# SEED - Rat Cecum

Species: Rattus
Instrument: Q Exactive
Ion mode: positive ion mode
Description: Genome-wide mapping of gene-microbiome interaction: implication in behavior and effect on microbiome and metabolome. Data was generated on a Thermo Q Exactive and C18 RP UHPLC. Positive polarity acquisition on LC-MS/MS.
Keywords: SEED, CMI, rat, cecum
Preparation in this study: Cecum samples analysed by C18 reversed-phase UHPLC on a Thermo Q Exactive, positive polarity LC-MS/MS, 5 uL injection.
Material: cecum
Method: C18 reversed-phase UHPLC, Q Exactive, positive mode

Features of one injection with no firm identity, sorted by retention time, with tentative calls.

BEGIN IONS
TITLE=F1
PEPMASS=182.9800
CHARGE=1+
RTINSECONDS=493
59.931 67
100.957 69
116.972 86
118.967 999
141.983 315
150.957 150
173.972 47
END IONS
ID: Likely inorganic or metal-containing ion.

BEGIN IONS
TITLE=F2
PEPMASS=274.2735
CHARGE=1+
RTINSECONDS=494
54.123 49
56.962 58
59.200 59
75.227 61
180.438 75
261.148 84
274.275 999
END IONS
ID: Best ion formula, uncertain: C16H36NO2+. This scan alone may not settle the call.

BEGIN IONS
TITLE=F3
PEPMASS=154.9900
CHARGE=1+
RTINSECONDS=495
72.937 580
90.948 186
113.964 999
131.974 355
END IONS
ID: Likely inorganic or metal-containing ion.

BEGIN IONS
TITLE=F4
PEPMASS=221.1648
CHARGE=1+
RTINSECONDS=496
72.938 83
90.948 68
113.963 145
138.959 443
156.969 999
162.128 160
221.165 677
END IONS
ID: Likely inorganic or metal-containing ion.

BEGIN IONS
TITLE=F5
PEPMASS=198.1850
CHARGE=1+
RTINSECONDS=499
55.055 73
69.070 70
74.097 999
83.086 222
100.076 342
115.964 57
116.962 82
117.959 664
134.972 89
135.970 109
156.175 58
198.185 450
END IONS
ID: Ion C12H24NO+, likely [M+H]+ of C12H23NO; structure open.
Peaks: 55.055 C4H7+ loss of C8H17NO; 69.070 C5H9+ loss of C7H15NO; 74.097 C4H12N+ loss of C8H12O; 83.086 C6H11+ loss of C6H13NO; 100.076 C5H10NO+ loss of C7H14; 156.175 C10H22N+ loss of C2H2O; 198.185 precursor

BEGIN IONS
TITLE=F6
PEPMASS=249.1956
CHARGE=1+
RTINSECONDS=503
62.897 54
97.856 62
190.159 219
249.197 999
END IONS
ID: Ion C15H25N2O+, likely [M+H]+ of C15H24N2O; structure open.
Peaks: 190.159 C13H20N+ loss of C2H5NO; 249.197 precursor

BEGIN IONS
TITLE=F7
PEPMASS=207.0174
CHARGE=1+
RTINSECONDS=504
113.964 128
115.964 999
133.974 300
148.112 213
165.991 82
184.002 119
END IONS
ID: Likely inorganic or metal-containing ion.

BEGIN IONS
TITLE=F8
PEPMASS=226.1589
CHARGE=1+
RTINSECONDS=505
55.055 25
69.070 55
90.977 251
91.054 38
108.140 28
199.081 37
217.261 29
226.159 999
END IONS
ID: Fragments with one fitting formula: 91.054 C7H7+, 69.070 C5H9+, 55.055 C4H7+. Often a marker: 91.054 (benzyl or tropylium); isomers are possible.

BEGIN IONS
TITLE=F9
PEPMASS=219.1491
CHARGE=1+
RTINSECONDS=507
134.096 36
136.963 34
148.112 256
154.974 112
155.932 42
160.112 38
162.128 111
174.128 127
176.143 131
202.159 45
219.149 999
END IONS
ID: Ion C13H19N2O+, likely [M+H]+ of C13H18N2O; structure open.
Peaks: 134.096 C9H12N+ loss of C4H7NO; 148.112 C10H14N+ loss of C3H5NO; 160.112 C11H14N+ loss of C2H5NO; 162.128 C11H16N+ loss of C2H3NO; 174.128 C12H16N+ loss of CH3NO; 176.143 C12H18N+ loss of HNCO; 219.149 precursor

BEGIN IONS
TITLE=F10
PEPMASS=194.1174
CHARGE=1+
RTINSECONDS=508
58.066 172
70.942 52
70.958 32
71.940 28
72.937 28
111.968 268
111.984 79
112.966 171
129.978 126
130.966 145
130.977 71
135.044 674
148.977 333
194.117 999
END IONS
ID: Ion C11H16NO2+, likely [M]+ of C11H16NO2; structure open.

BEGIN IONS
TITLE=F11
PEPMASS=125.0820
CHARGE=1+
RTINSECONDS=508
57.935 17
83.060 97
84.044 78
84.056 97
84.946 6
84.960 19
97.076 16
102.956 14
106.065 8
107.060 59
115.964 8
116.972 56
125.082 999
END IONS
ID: Best ion formula, uncertain: C5H9N4+.

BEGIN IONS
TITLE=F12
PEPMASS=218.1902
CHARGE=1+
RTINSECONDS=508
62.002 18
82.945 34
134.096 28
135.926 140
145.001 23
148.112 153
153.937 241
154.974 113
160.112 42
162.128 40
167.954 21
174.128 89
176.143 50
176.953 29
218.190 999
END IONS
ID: Best ion formula, uncertain: C15H24N+.

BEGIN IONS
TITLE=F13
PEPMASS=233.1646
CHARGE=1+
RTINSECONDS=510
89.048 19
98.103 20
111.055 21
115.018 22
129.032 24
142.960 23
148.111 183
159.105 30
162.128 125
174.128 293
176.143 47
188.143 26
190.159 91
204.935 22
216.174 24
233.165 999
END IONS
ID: Ion C14H21N2O+, likely [M+H]+ of C14H20N2O; structure open.
Peaks: 111.055 C5H7N2O+ loss of C9H14; 148.111 C10H14N+ loss of C4H7NO; 159.105 C11H13N+•; 162.128 C11H16N+ loss of C3H5NO; 174.128 C12H16N+ loss of C2H5NO; 176.143 C12H18N+ loss of C2H3NO; 188.143 C13H18N+ loss of CH3NO; 190.159 C13H20N+ loss of HNCO; 233.165 precursor

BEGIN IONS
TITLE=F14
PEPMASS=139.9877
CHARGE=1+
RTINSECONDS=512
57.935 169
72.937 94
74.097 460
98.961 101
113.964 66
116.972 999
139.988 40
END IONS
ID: Likely inorganic or metal-containing ion.

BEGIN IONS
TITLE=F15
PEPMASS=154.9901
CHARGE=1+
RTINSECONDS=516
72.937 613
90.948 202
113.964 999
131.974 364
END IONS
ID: Likely inorganic or metal-containing ion.

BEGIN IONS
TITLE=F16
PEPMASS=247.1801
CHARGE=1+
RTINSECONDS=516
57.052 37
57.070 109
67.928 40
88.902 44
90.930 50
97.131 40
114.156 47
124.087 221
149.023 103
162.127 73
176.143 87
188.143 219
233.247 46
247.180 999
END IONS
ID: Best ion formula, uncertain: C15H23N2O+. This scan alone may not settle the call.

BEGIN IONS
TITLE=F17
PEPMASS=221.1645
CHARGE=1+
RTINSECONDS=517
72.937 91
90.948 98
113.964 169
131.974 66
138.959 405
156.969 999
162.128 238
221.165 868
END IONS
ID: Likely inorganic or metal-containing ion.

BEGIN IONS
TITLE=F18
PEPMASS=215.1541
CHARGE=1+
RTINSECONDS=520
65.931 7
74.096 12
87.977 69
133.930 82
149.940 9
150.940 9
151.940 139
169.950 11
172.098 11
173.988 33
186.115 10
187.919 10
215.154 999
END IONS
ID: Likely inorganic or metal-containing ion.

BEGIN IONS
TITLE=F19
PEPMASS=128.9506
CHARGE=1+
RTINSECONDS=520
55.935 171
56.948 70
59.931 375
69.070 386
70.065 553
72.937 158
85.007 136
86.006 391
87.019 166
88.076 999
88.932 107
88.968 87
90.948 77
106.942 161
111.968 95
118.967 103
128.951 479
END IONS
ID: Likely inorganic or metal-containing ion. This scan alone may not settle the call.

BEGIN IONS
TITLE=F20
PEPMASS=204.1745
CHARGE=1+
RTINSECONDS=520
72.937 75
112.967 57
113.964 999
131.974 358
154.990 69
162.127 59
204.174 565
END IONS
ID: Best ion formula, uncertain: C14H22N+. The call may need more than this one scan. Much of the strong signal is not assigned to this ion.

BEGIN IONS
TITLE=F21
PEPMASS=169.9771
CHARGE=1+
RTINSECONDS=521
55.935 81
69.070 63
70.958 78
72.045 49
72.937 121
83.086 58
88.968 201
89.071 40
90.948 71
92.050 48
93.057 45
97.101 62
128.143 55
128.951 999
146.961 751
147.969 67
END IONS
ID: Likely inorganic or metal-containing ion.

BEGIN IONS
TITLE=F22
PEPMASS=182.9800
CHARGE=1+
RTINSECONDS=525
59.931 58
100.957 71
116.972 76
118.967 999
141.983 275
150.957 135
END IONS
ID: Likely inorganic or metal-containing ion.

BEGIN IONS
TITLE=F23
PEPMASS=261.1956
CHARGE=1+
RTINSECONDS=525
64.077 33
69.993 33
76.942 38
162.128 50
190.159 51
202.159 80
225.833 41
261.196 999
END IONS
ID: Best ion formula, uncertain: C16H25N2O+.
Candidates for C16H24N2O [M+H]+, with the chance of each: 0.11 CC(=NO)C(C)(C)N1CCC(c2ccccc2)CC1; 0.06 CC1CC2CC3=C(CCC(=O)N3)C3(C1)NCCCC23; 0.03 C=C1CN(C)C(=O)C12CC(C)(C)C=C2N1CCCC1; 0.80 not listed
Peaks: 162.128 C11H16N+ loss of C5H9NO; 190.159 C13H20N+ loss of C3H5NO; 202.159 C14H20N+ loss of C2H5NO; 261.196 precursor

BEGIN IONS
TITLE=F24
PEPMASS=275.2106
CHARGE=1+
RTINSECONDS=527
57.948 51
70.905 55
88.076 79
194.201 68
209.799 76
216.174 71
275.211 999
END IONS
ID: Best ion formula, uncertain: C17H27N2O+. This scan alone may not settle the call.

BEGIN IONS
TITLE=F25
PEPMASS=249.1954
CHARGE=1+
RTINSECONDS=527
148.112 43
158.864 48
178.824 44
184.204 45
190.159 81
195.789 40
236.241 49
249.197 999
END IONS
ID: Best ion formula, uncertain: C15H25N2O+. This scan alone may not settle the call.
